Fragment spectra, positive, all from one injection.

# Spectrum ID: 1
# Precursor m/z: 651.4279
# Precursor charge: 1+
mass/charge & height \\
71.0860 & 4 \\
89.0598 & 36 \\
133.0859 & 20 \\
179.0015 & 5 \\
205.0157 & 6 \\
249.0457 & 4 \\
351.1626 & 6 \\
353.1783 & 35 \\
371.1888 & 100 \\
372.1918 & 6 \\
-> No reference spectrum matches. Formula: undetermined. Low-mass fragments fit 133.0859 C6H13O3+, 89.0598 C4H9O2+. Possible markers: 133.0859 (polyethylene glycol unit), 89.0598 (polyethylene glycol unit). Observed at 433 s.

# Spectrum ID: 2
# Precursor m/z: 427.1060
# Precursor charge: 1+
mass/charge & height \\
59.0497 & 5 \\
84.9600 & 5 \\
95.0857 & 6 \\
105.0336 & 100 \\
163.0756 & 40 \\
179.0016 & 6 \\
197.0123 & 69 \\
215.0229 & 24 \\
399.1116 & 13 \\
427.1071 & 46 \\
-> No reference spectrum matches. Formula: undetermined. Neutral losses: CO to 399.1116. Low-mass fragments fit 95.0857 C7H11+, 59.0497 C3H7O+. Observed at 383 s.

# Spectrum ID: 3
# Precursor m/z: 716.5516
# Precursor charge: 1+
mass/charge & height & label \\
57.0704 & 34 & C4H9+ \\
59.0497 & 8 & C3H7O+ \\
71.0859 & 37 & C5H11+ \\
73.0651 & 6 & C4H9O+ \\
85.1013 & 27 & C6H13+ \\
87.0441 & 15 & C4H7O2+ \\
89.0598 & 100 & C4H9O2+ \\
117.0911 & 10 & C6H13O2+ \\
133.0861 & 59 & C6H13O3+ \\
177.1121 & 15 & C8H17O4+ \\
-> Tentatively CCCCCCCCCCCCCCOCCOCCOCCOCCOCCOCCOCCOCCOCCOCCOCCO or a related isomer (C36H74O12, [M+NH4]+). Likely class: Organooxygen compounds. (p = 0.57). Observed at 441 s.
Chance of each structure for C36H74O12 [M+NH4]+: CCCCCCCCCCCCCCOCCOCCOCCOCCOCCOCCOCCOCCOCCOCCOCCO, p=0.57; other, p=0.43

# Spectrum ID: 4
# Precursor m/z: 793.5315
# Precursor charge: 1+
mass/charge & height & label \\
57.0704 & 12 & C4H9+ \\
71.0859 & 27 & C5H11+ \\
85.1014 & 15 & C6H13+ \\
87.0443 & 33 & C4H7O2+ \\
89.0599 & 100 & C4H9O2+ \\
121.0651 & 11 & C8H9O+ \\
133.0862 & 55 & C6H13O3+ \\
177.1123 & 10 & C8H17O4+ \\
247.2064 & 12 & C17H27O+ \\
291.2327 & 12 & C19H31O2+ \\
-> Tentatively CCCCCCCCCc1ccc(OCCOCCOCCOCCOCCOCCOCCOCCOCCOCCOCCOCCOCCO)cc1 or a related isomer (C41H76O14, [M+H]+). Likely class: Phenol ethers. (p = 0.52). Observed at 408 s.
Chance of each structure for C41H76O14 [M+H]+: CCCCCCCCCc1ccc(OCCOCCOCCOCCOCCOCCOCCOCCOCCOCCOCCOCCOCCO)cc1, p=0.31; CCC(C)CCC(CC)c1ccc(OCCOCCOCCOCCOCCOCCOCCOCCOCCOCCOCCOCCOCCO)cc1, p=0.05; CCCCCCC(C)(C)c1ccc(OCCOCCOCCOCCOCCOCCOCCOCCOCCOCCOCCOCCOCCO)cc1, p=0.03; other, p=0.61

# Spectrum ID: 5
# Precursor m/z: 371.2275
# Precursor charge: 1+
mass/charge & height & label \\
57.0704 & 46 & C4H9+ \\
71.0859 & 36 & C5H11+ \\
85.1014 & 18 & C6H13+ \\
89.0598 & 100 & C4H9O2+ \\
133.0861 & 47 & C6H13O3+ \\
138.0327 & 9 &  \\
160.0458 & 8 &  \\
161.0461 & 7 &  \\
177.1126 & 8 & C8H17O4+ \\
182.0593 & 6 &  \\
-> Ion formula probably C16H35O9+. Possibly formed in the source. (p = 0.67). Observed at 428 s.

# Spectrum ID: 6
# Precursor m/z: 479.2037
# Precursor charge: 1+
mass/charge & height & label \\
57.0704 & 10 & C4H9+ \\
71.0860 & 14 & C5H11+ \\
83.0858 & 11 & C6H11+ \\
89.0601 & 11 &  \\
93.0701 & 14 & C7H9+ \\
95.0492 & 9 & C6H7O+ \\
95.0857 & 9 & C7H11+ \\
121.0649 & 14 & C8H9O+ \\
133.0858 & 10 &  \\
479.2047 & 100 & C26H32NaO7+ precursor \\
-> Ion formula probably C26H32NaO7+. This ion alone may not settle the call. (p = 0.70). Observed at 387 s.

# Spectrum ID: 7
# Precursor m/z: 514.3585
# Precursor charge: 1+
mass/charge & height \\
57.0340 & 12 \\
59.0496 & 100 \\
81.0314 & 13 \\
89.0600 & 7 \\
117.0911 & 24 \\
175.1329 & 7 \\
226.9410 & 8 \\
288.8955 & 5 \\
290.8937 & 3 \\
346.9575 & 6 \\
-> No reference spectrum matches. Formula candidates: C24H52NO10+ 0.39. Low-mass fragments fit 117.0911 C6H13O2+, 89.0600 C4H9O2+, 59.0496 C3H7O+, 57.0340 C3H5O+. Observed at 437 s.

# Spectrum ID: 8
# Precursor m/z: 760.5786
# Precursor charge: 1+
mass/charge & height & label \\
57.0704 & 34 & C4H9+ \\
69.0702 & 5 & C5H9+ \\
71.0859 & 43 & C5H11+ \\
73.0650 & 8 & C4H9O+ \\
85.1013 & 26 & C6H13+ \\
87.0440 & 14 & C4H7O2+ \\
89.0598 & 100 & C4H9O2+ \\
117.0915 & 10 & C6H13O2+ \\
133.0860 & 56 & C6H13O3+ \\
177.1124 & 16 & C8H17O4+ \\
-> Tentatively CCCCCCCCCCCCCCOCCOCCOCCOCCOCCOCCOCCOCCOCCOCCOCCOCCO or a related isomer (C38H78O13, [M+NH4]+). Likely class: Organooxygen compounds. (p = 0.53). Observed at 441 s.
Chance of each structure for C38H78O13 [M+NH4]+: CCCCCCCCCCCCCCOCCOCCOCCOCCOCCOCCOCCOCCOCCOCCOCCOCCO, p=0.53; other, p=0.47

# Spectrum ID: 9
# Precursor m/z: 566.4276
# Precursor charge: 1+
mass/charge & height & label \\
86.0966 & 100 & C5H12N+ \\
89.0599 & 10 &  \\
199.1807 & 75 & C11H23N2O+ \\
227.1758 & 98 & C12H23N2O2+ \\
228.1792 & 8 &  \\
267.2435 & 12 & C16H31N2O+ \\
295.2380 & 13 & C17H31N2O2+ \\
340.2600 & 51 & C18H34N3O3+ \\
425.3496 & 8 & C23H45N4O3+ \\
453.3436 & 12 & C24H45N4O4+ \\
-> Tentatively Viscumamide, CCC(C)C1NC(=O)C(CC(C)C)NC(=O)C(C(C)CC)NC(=O)C(CC(C)C)NC(=O)C(CC(C)C)NC1=O or a related isomer (C30H55N5O5, [M+H]+). (p = 0.51). Observed at 386 s.
Chance of each structure for C30H55N5O5 [M+H]+: CC(C)CC1NC(=O)C(CC(C)C)NC(=O)C(CC(C)C)NC(=O)C(CC(C)C)NC(=O)C(CC(C)C)NC1=O, p=0.19; Viscumamide, CCC(C)C1NC(=O)C(CC(C)C)NC(=O)C(C(C)CC)NC(=O)C(CC(C)C)NC(=O)C(CC(C)C)NC1=O, p=0.13; Clavatustide C, CCC(C)C1NC(=O)C(CC(C)C)NC(=O)C(CC(C)C)NC(=O)C(CC(C)C)NC(=O)C(C(C)CC)NC1=O, p=0.07; Cyclo-(L-Ile-Leu-Leu-Leu-Leu), CCC(C)C1NC(=O)C(CC(C)C)NC(=O)C(CC(C)C)NC(=O)C(CC(C)C)NC(=O)C(CC(C)C)NC1=O, p=0.07; other, p=0.54

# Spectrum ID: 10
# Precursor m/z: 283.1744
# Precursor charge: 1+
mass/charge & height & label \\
57.0704 & 14 & C4H9+ \\
71.0859 & 11 & C5H11+ \\
85.1014 & 6 & C6H13+ \\
87.0442 & 2 &  \\
89.0598 & 100 & C4H9O2+ (*CCOCCO) \\
107.0704 & 3 &  \\
133.0861 & 36 & C6H13O3+ (*CCOCCOCCO) \\
177.1125 & 7 & C8H17O4+ (*CCOCCOCCOCCO) \\
249.0416 & 2 &  \\
283.1741 & 4 & C12H27O7+ precursor \\
-> [M+H]+ of C12H26O7, probably Hexaethylene glycol, OCCOCCOCCOCCOCCOCCO. (p = 0.86). Observed at 435 s.
Chance of each structure for C12H26O7 [M+H]+: Hexaethylene glycol, OCCOCCOCCOCCOCCOCCO, p=0.86; other, p=0.14

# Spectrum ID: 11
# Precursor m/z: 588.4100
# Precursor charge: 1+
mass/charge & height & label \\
57.0704 & 21 & C4H9+ \\
71.0859 & 29 & C5H11+ \\
73.0288 & 30 & C3H5O2+ \\
80.0546 & 17 &  \\
87.0441 & 28 & C4H7O2+ \\
89.0598 & 100 &  \\
102.0677 & 14 &  \\
121.0650 & 24 & C8H9O+ \\
133.0860 & 42 &  \\
588.4149 & 48 & C30H55N5NaO5+ precursor \\
-> Tentatively Viscumamide, CCC(C)C1NC(=O)C(CC(C)C)NC(=O)C(C(C)CC)NC(=O)C(CC(C)C)NC(=O)C(CC(C)C)NC1=O or a related isomer (C30H55N5O5, [M+Na]+). Likely class: Carboxylic acids and derivatives. This ion alone may not settle the call. (p = 0.51). Observed at 386 s.

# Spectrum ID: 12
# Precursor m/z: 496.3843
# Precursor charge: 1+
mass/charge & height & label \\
57.0704 & 54 & C4H9+ \\
59.0496 & 20 & C3H7O+ \\
71.0859 & 61 & C5H11+ \\
85.1014 & 41 & C6H13+ \\
87.0442 & 23 & C4H7O2+ \\
89.0598 & 97 & C4H9O2+ \\
103.0391 & 100 & C4H7O3+ \\
103.0755 & 25 & C5H11O2+ \\
133.0862 & 55 & C6H13O3+ \\
177.1120 & 22 & C8H17O4+ \\
-> Tentatively CCCCCCCCCCCCCOCCOCCOCCOCCOCCOCC(=O)O or a related isomer (C25H50O8, [M+NH4]+). (p = 0.60). Observed at 439 s.
Chance of each structure for C25H50O8 [M+NH4]+: CCCCCCCCCCCCCOCCOCCOCCOCCOCCOCC(=O)O, p=0.60; other, p=0.40

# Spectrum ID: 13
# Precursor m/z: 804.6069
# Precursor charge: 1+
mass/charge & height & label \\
57.0704 & 33 & C4H9+ \\
69.0702 & 3 &  \\
71.0859 & 34 & C5H11+ \\
73.0651 & 9 & C4H9O+ \\
85.1013 & 25 & C6H13+ \\
87.0442 & 18 & C4H7O2+ \\
89.0598 & 100 & C4H9O2+ \\
117.0914 & 9 & C6H13O2+ \\
133.0860 & 54 & C6H13O3+ \\
177.1124 & 16 & C8H17O4+ \\
-> Tentatively CCCCCCCCCCCCCCOCCOCCOCCOCCOCCOCCOCCOCCOCCOCCOCCOCCOCCO or a related isomer (C40H82O14, [M+NH4]+). Likely class: Organooxygen compounds. (p = 0.52). Observed at 442 s.
Chance of each structure for C40H82O14 [M+NH4]+: CCCCCCCCCCCCCCOCCOCCOCCOCCOCCOCCOCCOCCOCCOCCOCCOCCOCCO, p=0.52; other, p=0.48

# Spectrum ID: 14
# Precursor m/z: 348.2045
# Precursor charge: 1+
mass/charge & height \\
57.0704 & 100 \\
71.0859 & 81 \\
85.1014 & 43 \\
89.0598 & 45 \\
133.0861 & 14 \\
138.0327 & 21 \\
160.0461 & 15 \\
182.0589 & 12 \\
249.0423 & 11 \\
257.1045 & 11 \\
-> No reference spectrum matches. Formula: undetermined. Low-mass fragments fit 133.0861 C6H13O3+, 89.0598 C4H9O2+, 85.1014 C6H13+, 71.0859 C5H11+, 57.0704 C4H9+. Possible markers: 89.0598 (polyethylene glycol unit). Observed at 430 s.

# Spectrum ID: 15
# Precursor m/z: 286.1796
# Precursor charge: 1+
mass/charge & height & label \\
69.0702 & 4 & C5H9+ \\
81.0701 & 3 & C6H9+ \\
91.0543 & 12 & C7H7+ \\
103.0543 & 5 & C8H7+ \\
131.0493 & 6 & C9H7O+ \\
170.0964 & 10 & C12H12N+ \\
184.1127 & 4 & C13H14N+ \\
216.1026 & 4 & C13H14NO2+ (C5H10 lost) \\
240.1751 & 28 & C17H22N+ (CH2O2 lost) \\
286.1802 & 100 & C18H24NO2+ precursor \\
-> [M+H]+ of C18H23NO2; best candidate, uncertain: 2-(2-pentylpyrrol-1-yl)-3-phenylpropanoic acid, CCCCCc1cccn1C(Cc1ccccc1)C(=O)O. (p = 0.62). Observed at 384 s.
Chance of each structure for C18H23NO2 [M+H]+: 2-(2-pentylpyrrol-1-yl)-3-phenylpropanoic acid, CCCCCc1cccn1C(Cc1ccccc1)C(=O)O, p=0.62; other, p=0.38

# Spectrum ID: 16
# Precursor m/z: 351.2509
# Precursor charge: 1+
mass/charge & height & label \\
57.0704 & 6 & C4H9+ \\
71.0859 & 7 & C5H11+ \\
89.0598 & 9 &  \\
107.0855 & 4 & C8H11+ \\
136.0526 & 15 &  \\
138.0493 & 4 &  \\
223.0936 & 4 & C10H16NaO4+ \\
309.1494 & 4 &  \\
311.1898 & 3 &  \\
351.2513 & 100 & C19H36NaO4+ precursor \\
-> Ion formula probably C19H36NaO4+. A better scan would help confirm this. (p = 0.76). Observed at 381 s.

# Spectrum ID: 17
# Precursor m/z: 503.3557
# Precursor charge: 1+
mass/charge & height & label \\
69.0703 & 2 & C5H9+ \\
71.0860 & 1 & C5H11+ \\
87.0443 & 1 & C4H7O2+ \\
89.0598 & 11 & C4H9O2+ \\
93.0695 & 1 & C7H9+ \\
105.0333 & 6 & C7H5O+ \\
109.1015 & 1 & C8H13+ \\
123.0806 & 1 & C8H11O+ \\
133.0862 & 5 & C6H13O3+ \\
503.3564 & 100 & C25H52NaO8+ precursor \\
-> Likely formula C25H52O8 ([M+Na]+, ion C25H52NaO8+). Likely class: Organooxygen compounds. This ion alone may not settle the call. (p = 0.86). Observed at 383 s.

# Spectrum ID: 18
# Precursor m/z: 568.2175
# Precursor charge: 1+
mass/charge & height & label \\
71.0857 & 4 &  \\
73.0287 & 3 &  \\
87.0442 & 4 &  \\
89.0598 & 16 & C4H9O2+ \\
105.0336 & 14 & C7H5O+ \\
121.0648 & 6 & C8H9O+ \\
133.0859 & 7 & C6H13O3+ \\
149.0599 & 100 & C9H9O2+ \\
150.0633 & 4 &  \\
193.0861 & 20 & C11H13O3+ \\
-> Likely formula C30H30O10 ([M+NH4]+, ion C30H34NO10+). A better scan would help confirm this. (p = 0.92). Observed at 389 s.
Chance of each structure for C30H30O10 [M+NH4]+: O=C(OCCOCCOC(=O)c1ccccc1C(=O)OCCOCCOC(=O)c1ccccc1)c1ccccc1 (in silico), p=0.17; other, p=0.83

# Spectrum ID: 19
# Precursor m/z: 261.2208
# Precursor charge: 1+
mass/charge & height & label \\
67.0546 & 15 & C5H7+ \\
81.0701 & 22 & C6H9+ \\
93.0700 & 15 & C7H9+ \\
95.0856 & 21 & C7H11+ \\
107.0856 & 13 & C8H11+ \\
109.1013 & 13 & C8H13+ \\
121.1013 & 19 & C9H13+ \\
135.1170 & 20 & C10H15+ \\
243.2110 & 38 & C18H27+ (H2O lost) \\
261.2215 & 100 & C18H29O+ precursor \\
-> Tentatively the lipid FA 18:3 (C18H30O2, [M+H-H2O]+). (p = 0.53). Observed at 421 s.

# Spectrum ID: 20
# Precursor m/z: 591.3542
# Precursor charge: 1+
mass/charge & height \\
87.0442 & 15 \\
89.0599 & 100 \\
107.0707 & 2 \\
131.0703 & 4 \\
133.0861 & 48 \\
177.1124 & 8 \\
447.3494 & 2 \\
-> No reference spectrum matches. Formula candidates: C33H51O9+ 0.23. Low-mass fragments fit 133.0861 C6H13O3+, 89.0599 C4H9O2+, 87.0442 C4H7O2+. Possible markers: 133.0861 (polyethylene glycol unit), 89.0599 (polyethylene glycol unit). Observed at 422 s.

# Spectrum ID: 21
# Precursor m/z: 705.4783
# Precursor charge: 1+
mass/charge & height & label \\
57.0705 & 16 & C4H9+ \\
71.0859 & 32 & C5H11+ \\
85.1014 & 17 & C6H13+ \\
87.0442 & 27 & C4H7O2+ \\
89.0599 & 100 & C4H9O2+ \\
121.0648 & 18 & C8H9O+ \\
133.0861 & 54 & C6H13O3+ \\
247.2048 & 13 &  \\
291.2317 & 15 & C19H31O2+ \\
705.4849 & 13 & C37H69O12+ precursor \\
-> Tentatively CCCCCCCCCc1ccc(OCCOCCOCCOCCOCCOCCOCCOCCOCCOCCOCCO)cc1 or a related isomer (C37H68O12, [M+H]+). Likely class: Phenol ethers. (p = 0.52). Observed at 408 s.
Chance of each structure for C37H68O12 [M+H]+: CCCCCCCCCc1ccc(OCCOCCOCCOCCOCCOCCOCCOCCOCCOCCOCCO)cc1, p=0.30; other, p=0.70

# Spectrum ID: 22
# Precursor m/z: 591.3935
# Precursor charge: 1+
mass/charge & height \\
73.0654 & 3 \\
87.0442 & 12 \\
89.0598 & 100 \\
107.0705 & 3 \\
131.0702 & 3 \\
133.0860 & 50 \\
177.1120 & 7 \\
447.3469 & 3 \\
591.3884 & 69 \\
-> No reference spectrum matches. Formula candidates: C31H59O8S+ 0.12. Low-mass fragments fit 133.0860 C6H13O3+, 89.0598 C4H9O2+, 87.0442 C4H7O2+. Possible markers: 133.0860 (polyethylene glycol unit), 89.0598 (polyethylene glycol unit). Observed at 433 s.

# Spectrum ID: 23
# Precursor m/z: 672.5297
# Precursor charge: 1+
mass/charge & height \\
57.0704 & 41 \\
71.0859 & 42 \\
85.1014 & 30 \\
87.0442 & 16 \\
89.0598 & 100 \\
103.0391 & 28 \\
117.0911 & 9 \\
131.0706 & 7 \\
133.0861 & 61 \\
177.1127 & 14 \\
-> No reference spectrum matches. Formula: undetermined. Low-mass fragments fit 133.0861 C6H13O3+, 131.0706 C6H11O3+, 117.0911 C6H13O2+, 103.0391 C4H7O3+, 89.0598 C4H9O2+, 87.0442 C4H7O2+, 85.1014 C6H13+, 71.0859 C5H11+, 57.0704 C4H9+. Possible markers: 133.0861 (polyethylene glycol unit), 89.0598 (polyethylene glycol unit). Observed at 440 s.

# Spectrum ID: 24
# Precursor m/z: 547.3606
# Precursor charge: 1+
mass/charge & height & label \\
87.0442 & 9 & C4H7O2+ \\
89.0598 & 100 &  \\
131.0701 & 3 &  \\
133.0861 & 45 &  \\
177.1125 & 9 &  \\
547.3621 & 81 & C30H52NaO7+ precursor \\
-> Ion formula probably C30H52NaO7+. This spectrum alone may not be enough to confirm it. (p = 0.54). Observed at 434 s.

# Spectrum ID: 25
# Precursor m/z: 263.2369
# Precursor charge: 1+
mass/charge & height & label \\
67.0547 & 34 & C5H7+ \\
81.0702 & 61 & C6H9+ \\
93.0700 & 25 & C7H9+ \\
95.0857 & 60 & C7H11+ \\
109.1013 & 44 & C8H13+ \\
121.1015 & 26 & C9H13+ \\
123.1167 & 21 & C9H15+ \\
161.1329 & 23 & C12H17+ \\
245.2268 & 59 & C18H29+ (H2O lost) \\
263.2369 & 100 & C18H31O+ precursor \\
-> Ion formula C18H31O+; adduct and structure open. Likely class: Fatty Acyls. (p = 1.00). Observed at 384 s.

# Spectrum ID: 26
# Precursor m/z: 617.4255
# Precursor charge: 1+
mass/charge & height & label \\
57.0704 & 20 & C4H9+ (*CCCC) \\
71.0859 & 36 & C5H11+ (*CCCCC) \\
85.1013 & 19 & C6H13+ (*CCCCCC) \\
87.0442 & 16 & C4H7O2+ \\
89.0598 & 100 & C4H9O2+ (*CCOCCO) \\
121.0650 & 19 & C8H9O+ \\
133.0861 & 51 & C6H13O3+ (*CCOCCOCCO) \\
247.2062 & 19 & C17H27O+ (*CCOc1ccc(CCCCCCCCC)cc1) \\
291.2314 & 19 & C19H31O2+ (*CCOCCOc1ccc(CCCCCCCCC)cc1) \\
617.4293 & 16 & C33H61O10+ precursor \\
-> [M+H]+ of C33H60O10, probably Nonoxynol-9, CCCCCCCCCc1ccc(OCCOCCOCCOCCOCCOCCOCCOCCOCCO)cc1. Likely class: Phenol ethers. (p = 0.75). Observed at 412 s.
Chance of each structure for C33H60O10 [M+H]+: Nonoxynol-9, CCCCCCCCCc1ccc(OCCOCCOCCOCCOCCOCCOCCOCCOCCO)cc1, p=0.75; CCC(C)CC(C)(CC)c1ccc(OCCOCCOCCOCCOCCOCCOCCOCCOCCO)cc1, p=0.04; other, p=0.21

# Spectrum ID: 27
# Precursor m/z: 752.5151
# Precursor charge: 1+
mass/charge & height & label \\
57.0704 & 24 & C4H9+ \\
71.0859 & 16 & C5H11+ \\
73.0287 & 15 & C3H5O2+ \\
81.0337 & 16 & C5H5O+ \\
87.0442 & 41 & C4H7O2+ \\
89.0598 & 100 & C4H9O2+ \\
91.0548 & 12 & C7H7+ \\
93.0699 & 16 & C7H9+ \\
121.0650 & 20 & C8H9O+ \\
133.0862 & 44 & C6H13O3+ \\
-> Likely formula C38H70O13 ([M+NH4]+, ion C38H74NO13+). Likely class: Phenol ethers. (p = 0.75). Observed at 386 s.
Chance of each structure for C38H70O13 [M+NH4]+: CCCCCCCCc1ccc(OCCOCCOCCOCCOCCOCCOCCOCCOCCOCCOCCOCCO)cc1, p=0.38; other, p=0.62

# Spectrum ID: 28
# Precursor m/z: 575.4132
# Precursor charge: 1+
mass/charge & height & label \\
57.0704 & 4 & C4H9+ \\
69.0704 & 2 & C5H9+ \\
71.0859 & 4 & C5H11+ \\
73.0651 & 1 & C4H9O+ \\
85.1013 & 2 & C6H13+ \\
87.0442 & 1 & C4H7O2+ \\
89.0598 & 11 & C4H9O2+ \\
133.0862 & 5 & C6H13O3+ \\
177.1122 & 1 & C8H17O4+ \\
575.4137 & 100 & C29H60NaO9+ precursor \\
-> Tentatively CCCCCCCCCCCCCOCCOCCOCCOCCOCCOCCOCCOCCO or a related isomer (C29H60O9, [M+Na]+). Likely class: Organooxygen compounds. This ion alone may not settle the call. (p = 0.52). Observed at 417 s.

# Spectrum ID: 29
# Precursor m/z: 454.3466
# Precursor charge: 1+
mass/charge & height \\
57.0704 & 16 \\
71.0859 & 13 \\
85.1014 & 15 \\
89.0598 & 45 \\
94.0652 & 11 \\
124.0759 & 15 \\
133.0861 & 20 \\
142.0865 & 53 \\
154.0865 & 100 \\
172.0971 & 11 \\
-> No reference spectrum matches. Formula: undetermined. Low-mass fragments fit 172.0971 C8H14NO3+, 154.0865 C8H12NO2+, 142.0865 C7H12NO2+, 133.0861 C6H13O3+, 124.0759 C7H10NO+, 94.0652 C6H8N+, 89.0598 C4H9O2+, 85.1014 C6H13+, 71.0859 C5H11+, 57.0704 C4H9+. Possible markers: 133.0861 (polyethylene glycol unit), 89.0598 (polyethylene glycol unit). Observed at 384 s.

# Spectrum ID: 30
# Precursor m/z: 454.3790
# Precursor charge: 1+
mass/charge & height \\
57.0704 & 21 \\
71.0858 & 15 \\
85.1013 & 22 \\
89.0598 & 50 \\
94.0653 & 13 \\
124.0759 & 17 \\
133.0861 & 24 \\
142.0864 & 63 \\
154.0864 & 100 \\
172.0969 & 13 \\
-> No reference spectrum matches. Formula: undetermined. Low-mass fragments fit 172.0969 C8H14NO3+, 154.0864 C8H12NO2+, 142.0864 C7H12NO2+, 133.0861 C6H13O3+, 124.0759 C7H10NO+, 94.0653 C6H8N+, 89.0598 C4H9O2+, 85.1013 C6H13+, 71.0858 C5H11+, 57.0704 C4H9+. Possible markers: 133.0861 (polyethylene glycol unit), 89.0598 (polyethylene glycol unit). Observed at 384 s.

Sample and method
Organism or sample type: Homo sapiens
MS platform: Q Exactive
Preparation in this study: Swabs extracted with 100% water, 50% or 90% ethanol, or 50% or 90% methanol; C18 reversed-phase UHPLC, Q Exactive, positive mode LC-MS/MS.
Method: C18 RP-UHPLC Q Exactive positive
Swab type: S2
Extract: 50% methanol
Material: feces
Dataset: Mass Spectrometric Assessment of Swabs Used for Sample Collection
Tags: Swab, metabolomics, GNPS, feces
MassIVE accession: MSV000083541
